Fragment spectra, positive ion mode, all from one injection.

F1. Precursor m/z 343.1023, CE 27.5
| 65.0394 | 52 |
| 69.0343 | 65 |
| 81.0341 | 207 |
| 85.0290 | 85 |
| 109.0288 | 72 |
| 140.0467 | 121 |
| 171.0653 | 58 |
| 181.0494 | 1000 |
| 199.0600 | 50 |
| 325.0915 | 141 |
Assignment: Tentatively COc1cc(C(=O)OCC2OC(O)C(O)C(O)C2O)cc(OC)c1O or a related isomer (C15H20O10, [M+H-H2O]+). Likely class: Tannins.
Peak formulas, by exact mass: 65.0394 C5H5+ | 69.0343 C4H5O+ | 81.0341 C5H5O+ | 85.0290 C4H5O2+ | 109.0288 C6H5O2+ | 140.0467 C7H8O3+• | 171.0653 C8H11O4+ | 181.0494 C9H9O4+ | 199.0600 C9H11O5+ | 325.0915 C15H17O8+ (H2O lost)
Candidates for C15H20O10 [M+H-H2O]+, with the chance of each: COc1cc(C(=O)OCC2OC(O)C(O)C(O)C2O)cc(OC)c1O (58%) | Benzoic acid + 1O, 2MeO, O-Hex, COc1cc(C(=O)OC2OC(CO)C(O)C(O)C2O)cc(OC)c1O (5%) | not listed (37%)

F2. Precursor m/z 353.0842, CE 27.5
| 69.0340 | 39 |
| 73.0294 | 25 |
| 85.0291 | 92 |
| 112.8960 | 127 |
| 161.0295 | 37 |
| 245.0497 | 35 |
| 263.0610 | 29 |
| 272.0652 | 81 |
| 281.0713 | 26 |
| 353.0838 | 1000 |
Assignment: Low-mass fragments fit 69.0340 C4H5O+.

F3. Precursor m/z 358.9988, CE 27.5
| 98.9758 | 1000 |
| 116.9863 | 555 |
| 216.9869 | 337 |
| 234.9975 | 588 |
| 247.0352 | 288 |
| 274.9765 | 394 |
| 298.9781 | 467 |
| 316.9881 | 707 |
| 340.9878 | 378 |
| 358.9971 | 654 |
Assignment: Likely inorganic or metal-containing ion.

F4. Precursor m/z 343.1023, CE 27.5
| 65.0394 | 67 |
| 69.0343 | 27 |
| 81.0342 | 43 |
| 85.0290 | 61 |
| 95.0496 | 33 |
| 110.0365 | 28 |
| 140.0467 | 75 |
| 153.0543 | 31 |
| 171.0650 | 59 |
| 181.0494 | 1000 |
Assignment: Tentatively COc1cc(C(=O)OCC2OC(O)C(O)C(O)C2O)cc(OC)c1O or a related isomer (C15H20O10, [M+H-H2O]+). Likely class: Tannins.
Peak formulas, by exact mass: 65.0394 C5H5+ | 81.0342 C5H5O+ | 85.0290 C4H5O2+ | 171.0650 C8H11O4+ | 181.0494 C9H9O4+
Candidates for C15H20O10 [M+H-H2O]+, with the chance of each: COc1cc(C(=O)OCC2OC(O)C(O)C(O)C2O)cc(OC)c1O (57%) | Benzoic acid + 1O, 2MeO, O-Hex, COc1cc(C(=O)OC2OC(CO)C(O)C(O)C2O)cc(OC)c1O (5%) | not listed (38%)

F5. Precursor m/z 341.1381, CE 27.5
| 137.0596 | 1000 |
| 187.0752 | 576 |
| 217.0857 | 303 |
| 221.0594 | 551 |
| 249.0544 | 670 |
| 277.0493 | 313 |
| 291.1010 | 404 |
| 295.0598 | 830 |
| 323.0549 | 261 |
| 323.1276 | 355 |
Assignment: Likely pinoresinol, COc1cc(C2OCC3C(c4ccc(O)c(OC)c4)OCC23)ccc1O (C20H22O6, [M+H-H2O]+).
Peak formulas, by exact mass: 137.0596 C8H9O2+ | 187.0752 C12H11O2+ | 217.0857 C13H13O3+ | 221.0594 C15H9O2+ | 291.1010 C19H15O3+ (CH6O2 lost) | 323.1276 C20H19O4+ (H2O lost)
Candidates for C20H22O6 [M+H-H2O]+, with the chance of each: pinoresinol, COc1cc(C2OCC3C(c4ccc(O)c(OC)c4)OCC23)ccc1O (77%) | COc1cc(C2c3cc(O)c(OC)cc3CC3C(O)OCC23)ccc1O (4%) | not listed (19%)

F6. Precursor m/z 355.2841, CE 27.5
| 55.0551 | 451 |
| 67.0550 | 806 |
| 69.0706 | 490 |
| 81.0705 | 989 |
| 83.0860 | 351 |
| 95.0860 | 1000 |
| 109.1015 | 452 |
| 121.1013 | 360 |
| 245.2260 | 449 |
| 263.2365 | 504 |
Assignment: Low-mass fragments fit 121.1013 C9H13+, 109.1015 C8H13+, 95.0860 C7H11+, 83.0860 C6H11+.

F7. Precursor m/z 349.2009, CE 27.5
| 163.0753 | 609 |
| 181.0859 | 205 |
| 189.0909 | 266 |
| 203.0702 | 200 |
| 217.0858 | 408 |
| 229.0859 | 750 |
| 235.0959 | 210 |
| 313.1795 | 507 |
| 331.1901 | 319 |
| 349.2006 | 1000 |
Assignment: Likely formula C20H28O5 ([M+H]+, ion C20H29O5+).
Peak formulas, by exact mass: 163.0753 C10H11O2+ | 181.0859 C10H13O3+ | 189.0909 C12H13O2+ | 203.0702 C12H11O3+ | 217.0858 C13H13O3+ | 235.0959 C13H15O4+ | 313.1795 C20H25O3+ (2 H2O lost) | 331.1901 C20H27O4+ (H2O lost) | 349.2006 precursor
Candidates for C20H28O5 [M+H]+, with the chance of each: CC(C)c1cc2c(c(O)c1O)C13CCCC(C)(C)C1C(O)C2OC3O (7%) | CC(CO)c1cc2c(c(O)c1O)C1(C)CCCC(C)(C)C1C(O)C2=O (5%) | CC(CO)c1cc(O)c2c(c1O)C(=O)C(O)C1C(C)(C)CCCC21C (4%) | not listed (84%)

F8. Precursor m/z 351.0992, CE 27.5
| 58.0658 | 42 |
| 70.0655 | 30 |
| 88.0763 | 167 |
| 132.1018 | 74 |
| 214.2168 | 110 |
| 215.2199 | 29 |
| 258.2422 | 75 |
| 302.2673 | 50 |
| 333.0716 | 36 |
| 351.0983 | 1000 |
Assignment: Low-mass fragments fit 132.1018 C6H14NO2+, 88.0763 C4H10NO+, 70.0655 C4H8N+. Often a marker: 70.0655 (proline immonium); isomers are possible.

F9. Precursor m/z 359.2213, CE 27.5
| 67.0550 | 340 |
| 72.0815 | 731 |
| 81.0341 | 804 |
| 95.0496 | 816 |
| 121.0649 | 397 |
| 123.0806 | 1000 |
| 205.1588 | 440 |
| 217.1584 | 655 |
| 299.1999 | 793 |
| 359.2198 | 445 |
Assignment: Losses from the precursor: C2H4O2 to 299.1999. Low-mass fragments fit 123.0806 C8H11O+, 121.0649 C8H9O+, 95.0496 C6H7O+, 81.0341 C5H5O+.

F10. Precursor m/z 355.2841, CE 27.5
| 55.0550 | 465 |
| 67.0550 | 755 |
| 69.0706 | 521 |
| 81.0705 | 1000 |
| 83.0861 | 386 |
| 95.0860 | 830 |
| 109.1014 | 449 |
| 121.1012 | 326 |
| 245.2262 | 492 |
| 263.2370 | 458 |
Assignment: Low-mass fragments fit 121.1012 C9H13+, 109.1014 C8H13+, 95.0860 C7H11+, 83.0861 C6H11+, 81.0705 C6H9+.

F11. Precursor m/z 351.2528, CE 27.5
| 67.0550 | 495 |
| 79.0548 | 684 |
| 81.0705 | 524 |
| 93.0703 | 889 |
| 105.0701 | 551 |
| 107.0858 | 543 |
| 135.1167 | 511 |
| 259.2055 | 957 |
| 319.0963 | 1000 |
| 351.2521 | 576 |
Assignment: Ion formula C21H35O4+; adduct and structure open.
Peak formulas, by exact mass: 67.0550 C5H7+ | 79.0548 C6H7+ | 81.0705 C6H9+ | 93.0703 C7H9+ | 105.0701 C8H9+ | 107.0858 C8H11+ | 135.1167 C10H15+ | 259.2055 C18H27O+ (C3H8O3 lost) | 351.2521 precursor

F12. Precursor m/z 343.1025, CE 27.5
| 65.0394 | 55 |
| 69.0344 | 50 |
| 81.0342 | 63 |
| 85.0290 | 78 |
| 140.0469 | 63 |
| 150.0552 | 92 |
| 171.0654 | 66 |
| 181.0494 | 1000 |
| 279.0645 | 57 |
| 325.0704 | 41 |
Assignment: Tentatively COc1cc(C(=O)OCC2OC(O)C(O)C(O)C2O)cc(OC)c1O or a related isomer (C15H20O10, [M+H-H2O]+).
Peak formulas, by exact mass: 65.0394 C5H5+ | 69.0344 C4H5O+ | 81.0342 C5H5O+ | 85.0290 C4H5O2+ | 171.0654 C8H11O4+ | 181.0494 C9H9O4+
Candidates for C15H20O10 [M+H-H2O]+, with the chance of each: COc1cc(C(=O)OCC2OC(O)C(O)C(O)C2O)cc(OC)c1O (55%) | Benzoic acid + 1O, 2MeO, O-Hex, COc1cc(C(=O)OC2OC(CO)C(O)C(O)C2O)cc(OC)c1O (5%) | not listed (40%)

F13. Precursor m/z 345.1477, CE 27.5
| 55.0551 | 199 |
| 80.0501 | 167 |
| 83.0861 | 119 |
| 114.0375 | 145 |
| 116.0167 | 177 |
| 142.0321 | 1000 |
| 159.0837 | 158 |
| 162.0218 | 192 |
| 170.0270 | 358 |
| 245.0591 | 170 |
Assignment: Ion formula probably C15H25N2O5S+.
Peak formulas, by exact mass: 55.0551 C4H7+ | 80.0501 C5H6N+ | 83.0861 C6H11+ | 114.0375 C5H8NS+ | 116.0167 C4H6NOS+ | 142.0321 C6H8NOS+ | 159.0837 C8H15OS+ | 162.0218 C5H8NO3S+ | 170.0270 C7H8NO2S+ | 245.0591 C9H13N2O4S+

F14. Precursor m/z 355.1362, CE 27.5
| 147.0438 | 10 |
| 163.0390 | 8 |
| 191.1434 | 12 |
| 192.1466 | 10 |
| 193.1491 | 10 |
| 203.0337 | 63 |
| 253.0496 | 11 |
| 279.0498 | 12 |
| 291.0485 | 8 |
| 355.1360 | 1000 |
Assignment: Reads as calcium adduct ion (CaC15H27N2O3S+).

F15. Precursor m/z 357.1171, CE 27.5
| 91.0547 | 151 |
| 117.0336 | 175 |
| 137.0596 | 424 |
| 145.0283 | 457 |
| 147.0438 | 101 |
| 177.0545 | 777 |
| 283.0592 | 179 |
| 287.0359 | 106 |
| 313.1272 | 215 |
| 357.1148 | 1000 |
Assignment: Losses from the precursor: CO2 to 313.1272, C6H12O6 to 177.0545. Low-mass fragments fit 91.0547 C7H7+. Often a marker: 91.0547 (benzyl or tropylium); isomers are possible. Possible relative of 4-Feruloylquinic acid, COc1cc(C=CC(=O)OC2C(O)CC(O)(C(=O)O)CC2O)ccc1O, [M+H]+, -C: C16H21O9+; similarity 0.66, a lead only.

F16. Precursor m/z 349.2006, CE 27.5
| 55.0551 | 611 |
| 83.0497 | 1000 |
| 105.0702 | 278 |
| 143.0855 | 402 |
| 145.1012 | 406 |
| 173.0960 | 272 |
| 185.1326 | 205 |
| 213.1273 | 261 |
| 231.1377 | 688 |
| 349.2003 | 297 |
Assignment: Likely formula C20H28O5 ([M+H]+, ion C20H29O5+).
Peak formulas, by exact mass: 55.0551 C4H7+ | 83.0497 C5H7O+ | 105.0702 C8H9+ | 143.0855 C11H11+ | 145.1012 C11H13+ | 173.0960 C12H13O+ | 185.1326 C14H17+ | 213.1273 C15H17O+ | 231.1377 C15H19O2+ | 349.2003 precursor

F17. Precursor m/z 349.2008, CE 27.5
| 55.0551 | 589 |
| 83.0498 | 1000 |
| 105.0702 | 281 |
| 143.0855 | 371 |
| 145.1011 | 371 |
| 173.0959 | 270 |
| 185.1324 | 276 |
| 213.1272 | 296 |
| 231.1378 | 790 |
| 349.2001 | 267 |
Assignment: Likely formula C20H28O5 ([M+H]+, ion C20H29O5+).
Peak formulas, by exact mass: 55.0551 C4H7+ | 83.0498 C5H7O+ | 105.0702 C8H9+ | 143.0855 C11H11+ | 145.1011 C11H13+ | 173.0959 C12H13O+ | 185.1324 C14H17+ | 213.1272 C15H17O+ | 231.1378 C15H19O2+ | 349.2001 precursor

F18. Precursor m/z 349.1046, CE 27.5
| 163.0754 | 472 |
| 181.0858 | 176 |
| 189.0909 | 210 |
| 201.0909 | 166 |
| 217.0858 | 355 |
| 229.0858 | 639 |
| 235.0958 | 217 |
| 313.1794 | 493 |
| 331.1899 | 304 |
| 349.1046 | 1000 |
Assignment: Unknown.

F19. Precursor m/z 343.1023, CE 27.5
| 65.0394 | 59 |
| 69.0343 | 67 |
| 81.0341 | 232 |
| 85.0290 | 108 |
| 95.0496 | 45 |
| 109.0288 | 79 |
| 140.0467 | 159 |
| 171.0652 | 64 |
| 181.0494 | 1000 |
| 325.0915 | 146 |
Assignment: Tentatively COc1cc(C(=O)OCC2OC(O)C(O)C(O)C2O)cc(OC)c1O or a related isomer (C15H20O10, [M+H-H2O]+). Likely class: Tannins.
Peak formulas, by exact mass: 65.0394 C5H5+ | 69.0343 C4H5O+ | 81.0341 C5H5O+ | 85.0290 C4H5O2+ | 95.0496 C6H7O+ | 109.0288 C6H5O2+ | 140.0467 C7H8O3+• | 171.0652 C8H11O4+ | 181.0494 C9H9O4+ | 325.0915 C15H17O8+ (H2O lost)
Candidates for C15H20O10 [M+H-H2O]+, with the chance of each: COc1cc(C(=O)OCC2OC(O)C(O)C(O)C2O)cc(OC)c1O (58%) | Benzoic acid + 1O, 2MeO, O-Hex, COc1cc(C(=O)OC2OC(CO)C(O)C(O)C2O)cc(OC)c1O (5%) | not listed (37%)

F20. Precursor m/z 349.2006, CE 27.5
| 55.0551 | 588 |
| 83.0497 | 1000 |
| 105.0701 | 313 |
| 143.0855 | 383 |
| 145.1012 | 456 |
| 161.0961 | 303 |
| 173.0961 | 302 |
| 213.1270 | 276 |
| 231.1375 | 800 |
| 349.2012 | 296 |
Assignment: Likely formula C20H28O5 ([M+H]+, ion C20H29O5+).
Peak formulas, by exact mass: 55.0551 C4H7+ | 83.0497 C5H7O+ | 105.0701 C8H9+ | 143.0855 C11H11+ | 145.1012 C11H13+ | 161.0961 C11H13O+ | 173.0961 C12H13O+ | 213.1270 C15H17O+ | 231.1375 C15H19O2+ | 349.2012 precursor

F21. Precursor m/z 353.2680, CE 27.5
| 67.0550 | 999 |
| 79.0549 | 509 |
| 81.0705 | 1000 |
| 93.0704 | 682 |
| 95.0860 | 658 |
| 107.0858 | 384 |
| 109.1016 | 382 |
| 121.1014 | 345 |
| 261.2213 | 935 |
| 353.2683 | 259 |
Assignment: Tentatively the lipid MG 18:3 (C21H36O4, [M+H]+).
Peak formulas, by exact mass: 67.0550 C5H7+ | 79.0549 C6H7+ | 81.0705 C6H9+ | 93.0704 C7H9+ | 95.0860 C7H11+ | 107.0858 C8H11+ | 109.1016 C8H13+ | 121.1014 C9H13+ | 261.2213 C18H29O+ (C3H8O3 lost) | 353.2683 precursor

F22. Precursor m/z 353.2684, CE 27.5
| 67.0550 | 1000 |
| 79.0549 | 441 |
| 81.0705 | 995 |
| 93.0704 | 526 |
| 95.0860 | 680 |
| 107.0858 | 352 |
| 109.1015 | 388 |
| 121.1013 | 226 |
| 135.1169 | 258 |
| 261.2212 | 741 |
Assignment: Tentatively the lipid MG 18:3 (C21H36O4, [M+H]+).
Peak formulas, by exact mass: 67.0550 C5H7+ | 79.0549 C6H7+ | 81.0705 C6H9+ | 93.0704 C7H9+ | 95.0860 C7H11+ | 107.0858 C8H11+ | 109.1015 C8H13+ | 121.1013 C9H13+ | 135.1169 C10H15+ | 261.2212 C18H29O+ (C3H8O3 lost)

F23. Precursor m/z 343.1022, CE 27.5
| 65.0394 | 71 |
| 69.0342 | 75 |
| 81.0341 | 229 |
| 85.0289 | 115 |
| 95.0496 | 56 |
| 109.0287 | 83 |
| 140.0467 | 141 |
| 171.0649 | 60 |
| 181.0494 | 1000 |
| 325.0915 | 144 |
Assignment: Tentatively COc1cc(C(=O)OCC2OC(O)C(O)C(O)C2O)cc(OC)c1O or a related isomer (C15H20O10, [M+H-H2O]+). Likely class: Tannins.
Peak formulas, by exact mass: 65.0394 C5H5+ | 69.0342 C4H5O+ | 81.0341 C5H5O+ | 85.0289 C4H5O2+ | 95.0496 C6H7O+ | 109.0287 C6H5O2+ | 140.0467 C7H8O3+• | 171.0649 C8H11O4+ | 181.0494 C9H9O4+ | 325.0915 C15H17O8+ (H2O lost)
Candidates for C15H20O10 [M+H-H2O]+, with the chance of each: COc1cc(C(=O)OCC2OC(O)C(O)C(O)C2O)cc(OC)c1O (57%) | Benzoic acid + 1O, 2MeO, O-Hex, COc1cc(C(=O)OC2OC(CO)C(O)C(O)C2O)cc(OC)c1O (5%) | not listed (38%)

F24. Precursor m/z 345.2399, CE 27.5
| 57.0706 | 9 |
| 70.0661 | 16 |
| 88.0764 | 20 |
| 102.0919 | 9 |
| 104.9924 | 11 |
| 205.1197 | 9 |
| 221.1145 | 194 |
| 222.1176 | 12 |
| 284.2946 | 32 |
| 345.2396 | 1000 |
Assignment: No annotation.

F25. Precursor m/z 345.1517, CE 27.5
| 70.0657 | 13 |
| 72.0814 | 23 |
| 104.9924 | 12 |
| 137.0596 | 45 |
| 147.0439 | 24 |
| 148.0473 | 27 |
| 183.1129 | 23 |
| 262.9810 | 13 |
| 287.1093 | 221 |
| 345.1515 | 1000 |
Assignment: Low-mass fragments fit 72.0814 C4H10N+, 70.0657 C4H8N+.

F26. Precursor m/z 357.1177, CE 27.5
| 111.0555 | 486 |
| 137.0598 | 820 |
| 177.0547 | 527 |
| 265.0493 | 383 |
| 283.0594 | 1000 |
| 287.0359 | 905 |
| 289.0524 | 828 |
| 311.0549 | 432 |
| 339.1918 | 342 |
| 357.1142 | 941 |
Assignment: Losses from the precursor: C6H12O6 to 177.0547. Low-mass fragments fit 111.0555 C5H7N2O+.

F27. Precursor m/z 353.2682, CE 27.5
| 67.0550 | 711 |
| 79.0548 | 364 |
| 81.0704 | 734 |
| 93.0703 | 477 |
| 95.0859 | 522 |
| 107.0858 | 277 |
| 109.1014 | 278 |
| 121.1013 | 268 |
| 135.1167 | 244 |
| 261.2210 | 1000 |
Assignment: Tentatively the lipid MG 18:3 (C21H36O4, [M+H]+).
Peak formulas, by exact mass: 67.0550 C5H7+ | 79.0548 C6H7+ | 81.0704 C6H9+ | 93.0703 C7H9+ | 95.0859 C7H11+ | 107.0858 C8H11+ | 109.1014 C8H13+ | 121.1013 C9H13+ | 135.1167 C10H15+ | 261.2210 C18H29O+ (C3H8O3 lost)

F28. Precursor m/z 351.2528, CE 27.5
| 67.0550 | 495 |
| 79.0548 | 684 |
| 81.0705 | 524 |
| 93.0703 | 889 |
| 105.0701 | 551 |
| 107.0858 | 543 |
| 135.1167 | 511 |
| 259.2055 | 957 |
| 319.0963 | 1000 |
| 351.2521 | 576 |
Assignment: Ion formula C21H35O4+; adduct and structure open.
Peak formulas, by exact mass: 67.0550 C5H7+ | 79.0548 C6H7+ | 81.0705 C6H9+ | 93.0703 C7H9+ | 105.0701 C8H9+ | 107.0858 C8H11+ | 135.1167 C10H15+ | 259.2055 C18H27O+ (C3H8O3 lost) | 351.2521 precursor

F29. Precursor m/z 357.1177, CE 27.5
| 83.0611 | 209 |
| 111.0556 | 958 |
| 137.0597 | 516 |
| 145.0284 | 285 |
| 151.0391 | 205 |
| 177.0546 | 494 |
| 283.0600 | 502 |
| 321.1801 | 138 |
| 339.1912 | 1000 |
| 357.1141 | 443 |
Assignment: Losses from the precursor: C6H12O6 to 177.0546. Low-mass fragments fit 111.0556 C5H7N2O+.

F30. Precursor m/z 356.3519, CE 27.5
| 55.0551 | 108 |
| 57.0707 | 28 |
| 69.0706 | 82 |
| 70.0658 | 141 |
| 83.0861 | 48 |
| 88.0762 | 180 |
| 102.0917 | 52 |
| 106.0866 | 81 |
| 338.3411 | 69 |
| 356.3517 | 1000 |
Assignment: Likely n-oleyldiethanolamine, CCCCCCCCC=CCCCCCCCCN(CCO)CCO or a close isomer (C22H45NO2, [M+H]+).
Peak formulas, by exact mass: 55.0551 C4H7+ | 57.0707 C4H9+ | 69.0706 C5H9+ | 70.0658 C4H8N+ | 83.0861 C6H11+ | 88.0762 C4H10NO+ | 102.0917 C5H12NO+ | 106.0866 C4H12NO2+ | 338.3411 C22H44NO+ (H2O lost) | 356.3517 precursor
Candidates for C22H45NO2 [M+H]+, with the chance of each: n-oleyldiethanolamine, CCCCCCCCC=CCCCCCCCCN(CCO)CCO (72%) | not listed (28%)
